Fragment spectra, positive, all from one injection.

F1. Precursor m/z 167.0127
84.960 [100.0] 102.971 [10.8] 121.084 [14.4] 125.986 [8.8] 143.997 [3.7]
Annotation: Reads as inorganic or metal-containing ion. Estimated probability 0.80. Observed at 627 s.

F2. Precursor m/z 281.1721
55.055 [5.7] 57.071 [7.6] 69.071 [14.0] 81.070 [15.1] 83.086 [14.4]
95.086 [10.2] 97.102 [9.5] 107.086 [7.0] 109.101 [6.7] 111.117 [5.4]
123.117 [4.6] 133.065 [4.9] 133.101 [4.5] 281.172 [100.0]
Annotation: Tentative composition C14H26NaO4+. Estimated probability 0.76. Observed at 648 s.
Fragment ions: 281.172 precursor; 133.101 C10H13+ (C4H13NaO4 lost); 133.065 C9H9O+ (C5H17NaO3 lost); 123.117 C9H15+ (C5H11NaO4 lost); 111.117 C8H15+ (C6H11NaO4 lost); 109.101 C8H13+ (C6H13NaO4 lost); 107.086 C8H11+ (C6H15NaO4 lost); 97.102 C7H13+ (C7H13NaO4 lost); 95.086 C7H11+ (C7H15NaO4 lost); 83.086 C6H11+ (C8H15NaO4 lost); 81.070 C6H9+; 69.071 C5H9+; 57.071 C4H9+; 55.055 C4H7+

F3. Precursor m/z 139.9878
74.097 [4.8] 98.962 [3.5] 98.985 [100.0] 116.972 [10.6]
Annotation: Reads as inorganic or metal-containing ion. Estimated probability 0.80. Observed at 654 s.

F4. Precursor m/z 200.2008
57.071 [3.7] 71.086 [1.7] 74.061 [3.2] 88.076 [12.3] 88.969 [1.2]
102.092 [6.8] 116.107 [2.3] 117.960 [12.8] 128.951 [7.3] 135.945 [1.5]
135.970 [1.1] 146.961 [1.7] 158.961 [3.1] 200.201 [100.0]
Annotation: The ion is C12H26NO+. Estimated probability 0.99. Observed at 649 s.
Fragment ions: 200.201 precursor; 116.107 C6H14NO+ (C6H12 lost); 102.092 C5H12NO+ (C7H14 lost); 88.076 C4H10NO+ (C8H16 lost); 74.061 C3H8NO+ (C9H18 lost); 71.086 C5H11+ (C7H15NO lost); 57.071 C4H9+ (C8H17NO lost)

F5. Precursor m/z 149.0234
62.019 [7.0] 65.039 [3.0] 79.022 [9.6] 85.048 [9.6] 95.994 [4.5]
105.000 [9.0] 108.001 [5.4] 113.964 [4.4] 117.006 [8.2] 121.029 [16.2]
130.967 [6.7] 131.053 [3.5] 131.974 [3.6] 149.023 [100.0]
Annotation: Tentative composition C8H5O3+. Observed at 655 s.

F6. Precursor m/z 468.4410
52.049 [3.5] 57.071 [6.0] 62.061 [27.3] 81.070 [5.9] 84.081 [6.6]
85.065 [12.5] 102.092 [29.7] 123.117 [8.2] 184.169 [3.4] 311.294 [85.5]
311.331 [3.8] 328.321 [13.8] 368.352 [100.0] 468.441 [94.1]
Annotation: [M+H]+ of C29H57NO3; probably CCCCCCCCCCCCCCCCCC(=O)OCCN1C(C)(C)CC(O)CC1(C)C or a near isomer. Class: Fatty Acyls. Estimated probability 0.72. Observed at 659 s.
Structure candidates for C29H57NO3 [M+H]+, most likely first: CCCCCCCCCCCCCCCCCC(=O)OCCN1C(C)(C)CC(O)CC1(C)C (72%); none of these (28%)
Fragment ions: 468.441 precursor; 368.352 C23H46NO2+ (C6H12O lost); 328.321 C20H42NO2+ (C9H16O lost); 311.294 C20H39O2+ (C9H19NO lost); 123.117 C9H15+; 102.092 C5H12NO+; 85.065 C5H9O+; 84.081 C5H10N+; 81.070 C6H9+; 62.061 C2H8NO+; 57.071 C4H9+

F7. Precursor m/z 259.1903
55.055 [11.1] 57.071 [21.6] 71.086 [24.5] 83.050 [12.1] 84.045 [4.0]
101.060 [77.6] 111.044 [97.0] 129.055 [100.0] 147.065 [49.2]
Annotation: [M+H]+ of C14H26O4; probably Mono(2-ethylhexyl) adipate, CCCCC(CC)COC(=O)CCCCC(=O)O or a near isomer. Estimated probability 0.83. Observed at 649 s.
Structure candidates for C14H26O4 [M+H]+, most likely first: Mono(2-ethylhexyl) adipate, CCCCC(CC)COC(=O)CCCCC(=O)O (40%); Diisobutyl adipate, CC(C)COC(=O)CCCCC(=O)OCC(C)C (4%); none of these (56%)
Fragment ions: 147.065 C6H11O4+ (C8H16 lost); 129.055 C6H9O3+ (C8H18O lost); 111.044 C6H7O2+ (C8H20O2 lost); 101.060 C5H9O2+ (C9H18O2 lost); 83.050 C5H7O+ (C9H20O3 lost); 71.086 C5H11+ (C9H16O4 lost); 57.071 C4H9+; 55.055 C4H7+

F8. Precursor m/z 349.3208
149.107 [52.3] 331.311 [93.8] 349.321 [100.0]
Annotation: C22H41N2O+; most likely C22H40N2O as [M+H]+. No structure assigned. Estimated probability 0.87. Observed at 624 s.
Fragment ions: 349.321 precursor; 331.311 C22H39N2+ (H2O lost); 149.107 C9H13N2+

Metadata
Listed for the study as a whole: Bacteroides thetaiotaomicron VPI-5482, Bacteroides vulgatus ATCC 8482, Akkermansia muciniphila ATCC BAA-835
MS platform: Q Exactive
Method: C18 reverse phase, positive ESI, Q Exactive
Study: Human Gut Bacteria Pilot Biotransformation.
